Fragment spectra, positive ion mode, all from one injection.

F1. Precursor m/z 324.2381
strong (>30%): 101.0598 [C5H9O2+] 87.0442 [C4H7O2+]
medium (5-30%): 306.1366 279.1801 [C13H27O6+] 306.2410
weak (<5%): 264.1215 278.1393 113.0596 [C6H9O2+] 307.1206 292.1183 246.1133 262.1077 97.0649 131.0703 93.0701 161.0972 260.1304 147.0671 185.0316 256.9754 250.1434 230.2531
Annotation: Likely formula C15H30O6 ([M+NH4]+, ion C15H34NO6+). This scan alone may not settle the call. Estimated probability 0.91. Retention 319 s.

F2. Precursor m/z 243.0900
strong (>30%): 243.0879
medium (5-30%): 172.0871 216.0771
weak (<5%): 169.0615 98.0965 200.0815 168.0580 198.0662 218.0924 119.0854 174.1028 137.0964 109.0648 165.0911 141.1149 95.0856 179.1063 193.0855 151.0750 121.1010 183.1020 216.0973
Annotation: Losses from the precursor: C2H5NO2 to 168.0580. By mass alone: 137.0964 C9H13O+, 119.0854 C9H11+, 109.0648 C7H9O+, 98.0965 C6H12N+, 95.0856 C7H11+. Retention 321 s.

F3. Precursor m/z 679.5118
strong (>30%): 679.5126 [precursor] 210.1491 [C12H20NO2+] 209.1651 [C12H21N2O+]
medium (5-30%): 100.1121 [C6H14N+] 661.5022 [C36H65N6O5+] 182.1541 [C11H20NO+] 336.2282 [C18H30N3O3+] 326.2802 [C18H36N3O2+] 226.1917 [C12H24N3O+] 452.3598 [C24H46N5O3+]
weak (<5%): 435.3336 [C24H43N4O3+] 139.0867 [C7H11N2O+] 128.0706 [C6H10NO2+] 228.1597 [C12H22NO3+] 111.0441 [C6H7O2+] 227.1757 [C12H23N2O2+] 83.0857 [C6H11+] 309.2533 [C18H33N2O2+] 436.3172 [C24H42N3O4+] 140.0707 [C7H10NO2+] 127.0866 [C6H11N2O+] 343.3074 [C18H39N4O2+]
Annotation: Tentatively O=C1CCCCC(=O)NCCCCCCNC(=O)CCCCC(=O)NCCCCCCNC(=O)CCCCC(=O)NCCCCCCN1 or a related isomer (C36H66N6O6, [M+H]+). Likely class: Lactams. Estimated probability 0.51. Retention 322 s.
Candidates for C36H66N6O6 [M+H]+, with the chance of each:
O=C1CCCCC(=O)NCCCCCCNC(=O)CCCCC(=O)NCCCCCCNC(=O)CCCCC(=O)NCCCCCCN1 (0.35)
not listed (0.65)

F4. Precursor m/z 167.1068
strong (>30%): 121.1013 [C9H13+] 84.9599
medium (5-30%): 81.0701 [C6H9+] 123.1169 [C9H15+] 167.1068 [precursor] 139.1118 [C9H15O+] 102.9703 95.0856 [C7H11+] 93.0700 [C7H9+] 149.0963 [C10H13O+] 120.9809 107.0856 [C8H11+] 125.0598 [C7H9O2+] 79.0545 [C6H7+]
weak (<5%): 105.0700 [C8H9+] 143.9969 97.0649 123.0808 91.0543 109.1014 121.0657 125.9863
Annotation: Likely formula C10H14O2 ([M+H]+, ion C10H15O2+). Estimated probability 0.73. Retention 319 s.
Candidates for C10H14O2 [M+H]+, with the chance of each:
Perillic acid, C=C(C)C1CC=C(C(=O)O)CC1 (0.20)
myrtenic acid, CC1(C)C2CC=C(C(=O)O)C1C2 (0.06)
not listed (0.74)

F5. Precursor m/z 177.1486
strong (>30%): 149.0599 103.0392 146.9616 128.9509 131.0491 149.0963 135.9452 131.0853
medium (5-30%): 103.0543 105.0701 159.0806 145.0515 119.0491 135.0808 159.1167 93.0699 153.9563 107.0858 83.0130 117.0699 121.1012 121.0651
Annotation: Tentative composition C9H21O3+. This scan alone may not settle the call. Some main peaks are unassigned, so the spectrum may be mixed. Retention 334 s.

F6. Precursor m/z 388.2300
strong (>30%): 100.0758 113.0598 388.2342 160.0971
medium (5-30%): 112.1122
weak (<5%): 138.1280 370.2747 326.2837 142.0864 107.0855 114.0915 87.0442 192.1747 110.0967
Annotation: Candidate ion formulas, none certain: C17H35NNaO7+ 0.13. By mass alone: 160.0971 C7H14NO3+, 113.0598 C6H9O2+, 112.1122 C7H14N+, 100.0758 C5H10NO+. Retention 326 s.

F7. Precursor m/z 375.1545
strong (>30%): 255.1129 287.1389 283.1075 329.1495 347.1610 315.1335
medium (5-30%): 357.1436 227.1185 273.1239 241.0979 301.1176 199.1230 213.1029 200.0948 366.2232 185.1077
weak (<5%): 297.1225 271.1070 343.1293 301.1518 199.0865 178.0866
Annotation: Candidate ion formulas, none certain: C19H23N2O6+ 0.73. If right, neutral C19H22N2O6, [M+H]+. Assuming C19H23N2O6+: peaks explained: 347.1610 C18H23N2O5+, 329.1495 C18H21N2O4+, 315.1335 C17H19N2O4+, 301.1176 C16H17N2O4+, 287.1389 C16H19N2O3+, 283.1075 C16H15N2O3+, 273.1239 C15H17N2O3+, 255.1129 C15H15N2O2+, 241.0979 C14H13N2O2+, 227.1185 C14H15N2O+, 213.1029 C13H13N2O+, 199.1230 C13H15N2+, 185.1077 C12H13N2+. Losses from the precursor: H2O to 357.1436, CO to 347.1610, CH2O2 to 329.1495, C2H4O2 to 315.1335. Retention 326 s.

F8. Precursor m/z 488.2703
strong (>30%): 117.0547 [C5H9O3+]
medium (5-30%): 89.0598 [C4H9O2+] 133.0859 [C6H13O3+] 161.0812 [C7H13O4+] 103.0756 [C5H11O2+] 87.0443 [C4H7O2+]
weak (<5%): 355.1965 [C15H31O9+] 177.1127 [C8H17O4+] 147.1017 103.0390 249.1335 447.3494 131.0705 117.0911 111.0435 329.0454
Annotation: Likely formula C20H38O12 ([M+NH4]+, ion C20H42NO12+). Likely class: Carboxylic acids and derivatives. Estimated probability 0.97. Retention 327 s.
Candidates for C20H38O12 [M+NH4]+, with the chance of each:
O=C(O)CCOCCOCCOCCOCCOCCOCCOCCOCCC(=O)O (0.30)
COC(=O)COCCOCCOCCOCCOCCOCCOCCOCC(=O)OC (0.30)
not listed (0.40)

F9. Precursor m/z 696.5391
strong (>30%): 679.5128 [C36H67N6O6+]
medium (5-30%): 210.1492 [C12H20NO2+] 209.1651 [C12H21N2O+] 100.1122 [C6H14N+] 661.5026 [C36H65N6O5+] 182.1542 [C11H20NO+]
weak (<5%): 326.2800 [C18H36N3O2+] 336.2290 [C18H30N3O3+] 452.3593 435.3343 228.1602 128.0706 139.0866 226.1921 309.2546 552.4503 227.1761 436.3171 337.2131 83.0856 127.0868 140.0706
Annotation: Tentatively O=C1CCCCC(=O)NCCCCCCNC(=O)CCCCC(=O)NCCCCCCNC(=O)CCCCC(=O)NCCCCCCN1 (C36H66N6O6, [M+NH4]+). Estimated probability 0.57. Retention 324 s.
Candidates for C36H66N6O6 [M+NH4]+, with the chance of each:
O=C1CCCCC(=O)NCCCCCCNC(=O)CCCCC(=O)NCCCCCCNC(=O)CCCCC(=O)NCCCCCCN1 (0.57)
not listed (0.43)

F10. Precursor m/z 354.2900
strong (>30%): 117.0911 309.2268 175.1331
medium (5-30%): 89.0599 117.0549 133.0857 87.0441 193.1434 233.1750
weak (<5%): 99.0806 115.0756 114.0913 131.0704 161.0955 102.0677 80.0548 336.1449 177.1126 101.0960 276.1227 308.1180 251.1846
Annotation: By mass alone: 133.0857 C6H13O3+, 117.0911 C6H13O2+, 117.0549 C5H9O3+, 89.0599 C4H9O2+, 87.0441 C4H7O2+. Commonly read as 89.0599 (polyethylene glycol unit), though other structures fit. Retention 328 s.

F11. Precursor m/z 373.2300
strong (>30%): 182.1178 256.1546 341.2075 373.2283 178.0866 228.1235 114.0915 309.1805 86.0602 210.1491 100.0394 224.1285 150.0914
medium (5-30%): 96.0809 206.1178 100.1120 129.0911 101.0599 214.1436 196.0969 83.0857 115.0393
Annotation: By mass alone: 150.0914 C9H12NO+, 129.0911 C7H13O2+, 115.0393 C5H7O3+, 114.0915 C6H12NO+, 101.0599 C5H9O2+, 100.1120 C6H14N+, 100.0394 C4H6NO2+, 96.0809 C6H10N+, 86.0602 C4H8NO+, 83.0857 C6H11+. Retention 332 s.

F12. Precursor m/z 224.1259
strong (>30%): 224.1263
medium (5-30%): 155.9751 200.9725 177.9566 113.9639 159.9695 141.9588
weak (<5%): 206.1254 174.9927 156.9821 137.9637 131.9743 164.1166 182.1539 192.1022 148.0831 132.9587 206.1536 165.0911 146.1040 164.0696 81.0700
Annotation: Likely inorganic or metal-containing ion. Estimated probability 0.80. Retention 333 s.

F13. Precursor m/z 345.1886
strong (>30%): 345.1893 [precursor]
medium (5-30%): 273.1671 [C12H26NaO5+]
weak (<5%): 255.1568 [C12H24NaO4+] 287.1471 [C12H24NaO6+] 217.1051 [C8H18NaO5+] 327.1612 285.1674
Annotation: Tentative composition C15H30NaO7+. Estimated probability 0.89. Retention 332 s.

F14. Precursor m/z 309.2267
strong (>30%): 117.0911 [C6H13O2+]
medium (5-30%): 291.1583 249.1102 175.1333 [C9H19O3+] 291.1225 203.1064 245.1168 175.1118 99.0808 [C6H11O+] 231.1376 161.0966 [C11H13O+] 115.0757 [C6H11O2+] 189.0907 221.1521 121.1015 [C9H13+] 107.0856 [C8H11+] 231.1011 105.0700 [C8H9+] 217.1234 171.1167 193.1428 [C9H21O4+] 199.1114
Annotation: Likely formula C15H32O6 ([M+H]+, ion C15H33O6+). This scan alone may not settle the call. Estimated probability 0.78. Retention 333 s.

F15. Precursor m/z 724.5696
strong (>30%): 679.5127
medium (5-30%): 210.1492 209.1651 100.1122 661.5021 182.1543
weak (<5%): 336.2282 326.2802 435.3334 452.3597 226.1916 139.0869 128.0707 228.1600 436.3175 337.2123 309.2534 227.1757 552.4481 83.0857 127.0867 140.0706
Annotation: Losses from the precursor: C2H7N to 679.5127. By mass alone: 100.1122 C6H14N+. Retention 323 s.

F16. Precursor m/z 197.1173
strong (>30%): 197.1160 [precursor] 179.1068 [C11H15O2+] 155.1068 [C9H15O2+] 135.1169 [C10H15+] 107.0857 [C8H11+] 133.1013 [C10H13+]
medium (5-30%): 109.1014 [C8H13+] 161.0965 [C11H13O+] 137.0963 [C9H13O+] 138.0665 93.0701 [C7H9+] 151.1117 [C10H15O+] 95.0856 [C7H11+] 125.0962 [C8H13O+] 119.0859 [C9H11+] 139.0755 [C8H11O2+] 123.0805 [C8H11O+] 105.0700 [C8H9+] 95.0492 [C6H7O+] 109.0652 [C7H9O+] 137.0603 [C8H9O2+] 169.1328
Annotation: Tentatively Loliolide, CC1(C)CC(O)CC2(C)OC(=O)C=C12 (C11H16O3, [M+H]+). Estimated probability 0.54. Retention 318 s.
Candidates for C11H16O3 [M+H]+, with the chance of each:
Loliolide, CC1(C)CC(O)CC2(C)OC(=O)C=C12 (0.54)
2-acetyl-4,4,6-trimethylcyclohexane-1,3-dione, CC(=O)C1C(=O)C(C)CC(C)(C)C1=O (0.03)
not listed (0.43)

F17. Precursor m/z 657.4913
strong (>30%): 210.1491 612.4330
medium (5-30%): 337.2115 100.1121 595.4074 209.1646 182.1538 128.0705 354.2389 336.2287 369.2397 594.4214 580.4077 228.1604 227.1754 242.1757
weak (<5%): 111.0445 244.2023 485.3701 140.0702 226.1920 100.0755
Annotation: Losses from the precursor: C2H7N to 612.4330. By mass alone: 128.0705 C6H10NO2+, 100.1121 C6H14N+. Retention 330 s.

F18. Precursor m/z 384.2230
strong (>30%): 101.0599 [C5H9O2+]
medium (5-30%): 103.0391 [C4H7O3+] 117.0549 [C5H9O3+] 303.1577 89.0600 [C4H9O2+] 349.1645 349.1271
weak (<5%): 131.0705 [C6H11O3+] 367.1383 87.0443 [C4H7O2+] 227.2672 121.0651 [C8H9O+] 115.0761 205.0098 293.1363 113.1307 331.1506 217.2589
Annotation: Tentative composition C16H34NO9+. This spectrum alone may not be enough to confirm it. Estimated probability 0.66. Retention 332 s.
Candidates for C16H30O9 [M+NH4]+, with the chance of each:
CCOC(=O)CCOCCOCCOCCOCCOCC(=O)OC (0.40)
not listed (0.60)

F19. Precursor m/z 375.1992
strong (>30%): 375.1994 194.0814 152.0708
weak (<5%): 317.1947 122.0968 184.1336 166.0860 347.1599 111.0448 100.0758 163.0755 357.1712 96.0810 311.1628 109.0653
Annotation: Composition C16H32NaO8+; not identified further. This scan alone may not settle the call. Some main peaks are unassigned, so the spectrum may be mixed. Retention 320 s.

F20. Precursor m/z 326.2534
strong (>30%): 117.0911 [C6H13O2+] 309.2268 [C15H33O6+]
medium (5-30%): 175.1330 [C9H19O3+] 193.1436 [C9H21O4+]
weak (<5%): 99.0806 [C6H11O+] 233.1741 [C12H25O4+] 115.0753 131.0706 251.1838 101.0960 135.1018 95.0858
Annotation: Tentatively PPG (5), CC(O)COC(C)COC(C)COC(C)COC(C)CO or a related isomer (C15H32O6, [M+NH4]+). Estimated probability 0.57. Retention 325 s.
Candidates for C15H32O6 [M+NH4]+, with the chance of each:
PPG (5), CC(O)COC(C)COC(C)COC(C)COC(C)CO (0.33)
OCCCOCCCOCCCOCCCOCCCO (0.22)
CC(O)COCC(C)OCC(C)OCC(C)OCC(C)O (in silico) (0.06)
CC(O)COC(C)COCC(C)OCC(C)OCC(C)O (0.04)
CC(O)COCC(C)OC(C)COCC(C)OC(C)CO (0.03)
not listed (0.32)

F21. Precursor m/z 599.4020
strong (>30%): 210.1492 [C12H20NO2+] 599.4021 [precursor] 114.0915 [C6H12NO+]
medium (5-30%): 337.2117 [C18H29N2O4+] 228.1594 [C12H22NO3+] 581.3898 [C30H53N4O7+] 182.1542 [C11H20NO+] 100.1121 [C6H14N+] 209.1651 [C12H21N2O+] 355.2244 128.0707 [C6H10NO2+] 245.1864 [C12H25N2O3+] 358.2708 [C18H36N3O4+] 336.2276 [C18H30N3O3+] 468.3060 [C24H42N3O6+] 563.3783 436.3168 [C24H42N3O4+] 227.1767 [C12H23N2O2+] 140.0704 [C7H10NO2+] 454.3267 [C24H44N3O5+]
weak (<5%): 111.0441 100.0756
Annotation: Tentatively O=C(O)CCCCCNC(=O)CCCCCNC(=O)CCCCCNC(=O)CCCCCNC(=O)CCCCC(=O)O or a related isomer (C30H54N4O8, [M+H]+). Likely class: Fatty Acyls. Estimated probability 0.52. Retention 316 s.
Candidates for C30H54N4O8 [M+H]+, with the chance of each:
O=C(O)CCCCCNC(=O)CCCCCNC(=O)CCCCCNC(=O)CCCCCNC(=O)CCCCC(=O)O (0.13)
not listed (0.87)

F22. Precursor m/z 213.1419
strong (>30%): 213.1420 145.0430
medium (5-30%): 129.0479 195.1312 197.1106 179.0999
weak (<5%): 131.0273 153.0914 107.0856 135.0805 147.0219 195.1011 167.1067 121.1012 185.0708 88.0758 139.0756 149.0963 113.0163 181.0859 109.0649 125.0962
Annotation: Losses from the precursor: H2O to 195.1312. By mass alone: 121.1012 C9H13+, 107.0856 C8H11+. Retention 333 s.

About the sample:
Sample origin: Pseudo-nitzschia subpacifica
Mass spectrometer: Q-Exactive
This injection: material: culture dissolved organic matter; extract: filtered (DOM)
Data set: Pseudonitzschia Metabolomes
Keywords: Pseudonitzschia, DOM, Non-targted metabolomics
